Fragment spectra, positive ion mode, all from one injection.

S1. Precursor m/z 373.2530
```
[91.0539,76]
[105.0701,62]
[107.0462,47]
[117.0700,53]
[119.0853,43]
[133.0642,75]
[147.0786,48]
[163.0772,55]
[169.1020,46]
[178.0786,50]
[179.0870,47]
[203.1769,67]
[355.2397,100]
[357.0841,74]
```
Candidate ion formulas, none certain: C19H37N2O3S+ (77% of fragment height). If right, neutral C19H36N2O3S, [M+H]+. If C19H37N2O3S+: fragment formulas: 355.2397 C19H35N2O2S+, 203.1769 C10H23N2O2+, 169.1020 C13H13+, 163.0772 C10H11O2+, 133.0642 C9H9O+, 119.0853 C9H11+, 117.0700 C9H9+, 107.0462 C2H7N2O3+, 105.0701 C8H9+, 91.0539 C7H7+. Retention time: 8.0 min.

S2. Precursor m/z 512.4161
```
[45.0369,6]
[57.0721,5]
[71.0881,7]
[85.1044,14]
[89.0600,59] [C4H9O2+]
[133.0865,25] [C6H13O3+]
[161.1398,9]
[177.1143,15]
[257.2493,10] [C16H33O2+]
[301.2702,9]
[327.1995,5] [C14H31O8+]
[363.3233,5] [C24H43O2+]
[407.3424,7]
[495.3889,100] [C26H55O8+ (NH3 lost)]
```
Tentatively Dodecylheptaglycol, CCCCCCCCCCCCOCCOCCOCCOCCOCCOCCOCCO or a related isomer (C26H54O8, [M+NH4]+). Likely class: Organooxygen compounds. Retention time: 8.0 min.
Candidates for C26H54O8 [M+NH4]+, with the chance of each: Dodecylheptaglycol, CCCCCCCCCCCCOCCOCCOCCOCCOCCOCCOCCO (0.66) | other (0.34)

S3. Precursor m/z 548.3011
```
[71.0470,4]
[83.0506,4]
[91.0551,4]
[111.0438,3]
[119.0858,100] [C9H11+]
[133.0640,14] [C9H9O+]
[135.0818,4]
[235.1462,4]
[243.1012,5] [C15H15O3+]
[248.1532,3]
[263.1297,18] [C15H19O4+]
[411.1861,4]
[531.2725,65] [C33H39O6+ (NH3 lost)]
[531.3181,4]
```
Ion C33H42NO6+, likely [M+NH4]+ of C33H38O6; structure open. Retention time: 8.0 min.

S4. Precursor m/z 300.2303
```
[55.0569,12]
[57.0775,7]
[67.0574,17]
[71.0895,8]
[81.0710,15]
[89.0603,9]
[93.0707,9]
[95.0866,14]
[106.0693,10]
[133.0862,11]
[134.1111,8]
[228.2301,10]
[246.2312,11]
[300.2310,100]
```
Composition C18H31NNaO+; not identified further. Another ion of the same compound would help confirm this. Retention time: 8.0 min.

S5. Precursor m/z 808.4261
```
[137.0612,11] [C8H9O2+]
[147.0450,11] [C9H7O2+]
[161.0597,23] [C10H9O2+]
[179.0720,93] [C10H11O3+]
[199.0770,19] [C13H11O2+]
[263.1252,30]
[291.1024,75] [C19H15O3+]
[301.1451,32] [C18H21O4+]
[323.1293,74] [C20H19O4+]
[393.1745,57] [C17H29O10+]
[393.1919,17] [C21H29O7+]
[425.1980,100] [C25H29O6+]
[527.2634,24] [C30H39O8+]
[587.2554,21] [C31H39O11+]
```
Ion C45H62NO12+, likely [M+NH4]+ of C45H58O12; structure open. Retention time: 8.0 min.
Candidates for C45H58O12 [M+NH4]+, with the chance of each: COc1cc(C(Oc2ccc(C=CCOC(=O)CC(C)C)cc2OC)C(COC(=O)CC(C)C)Oc2ccc(C=CCOC(=O)CC(C)C)cc2OC)ccc1O (in silico) (0.19) | other (0.81)

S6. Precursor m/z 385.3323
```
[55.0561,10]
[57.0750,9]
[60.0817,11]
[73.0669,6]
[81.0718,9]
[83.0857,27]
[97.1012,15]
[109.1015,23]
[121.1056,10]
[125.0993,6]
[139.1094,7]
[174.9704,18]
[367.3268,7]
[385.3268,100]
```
Low-mass fragments fit 109.1015 C8H13+, 97.1012 C7H13+, 83.0857 C6H11+, 60.0817 C3H10N+. Retention time: 8.1 min.

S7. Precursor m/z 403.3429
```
[69.0702,16] [C5H9+]
[77.0398,11] [C6H5+]
[81.0743,20]
[83.0868,11] [C6H11+]
[97.1005,22] [C7H13+]
[111.1109,11]
[121.1002,10] [C9H13+]
[123.1171,13] [C9H15+]
[139.1112,14] [C9H15O+]
[149.1334,13] [C11H17+]
[153.1279,13] [C10H17O+]
[293.2867,50] [C20H37O+]
[367.3268,17]
[385.3295,100] [C23H45O4+ (H2O lost)]
```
Probably MG 20:0;O, C23H46O5, as [M+H]+. Retention time: 8.1 min.

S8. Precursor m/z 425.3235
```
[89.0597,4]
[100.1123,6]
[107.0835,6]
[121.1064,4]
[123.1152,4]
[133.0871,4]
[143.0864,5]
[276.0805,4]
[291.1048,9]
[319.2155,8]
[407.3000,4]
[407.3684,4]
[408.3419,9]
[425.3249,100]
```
Best ion formula, uncertain: C23H46NaO5+. Another ion of the same compound would help confirm this. Retention time: 8.1 min.

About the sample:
Source given for the study: unidentified soil organisms
Acquired on: TripleTOF 5600
Run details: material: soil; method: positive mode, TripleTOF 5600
Study: Nitrogen deposition soil samples
Accession: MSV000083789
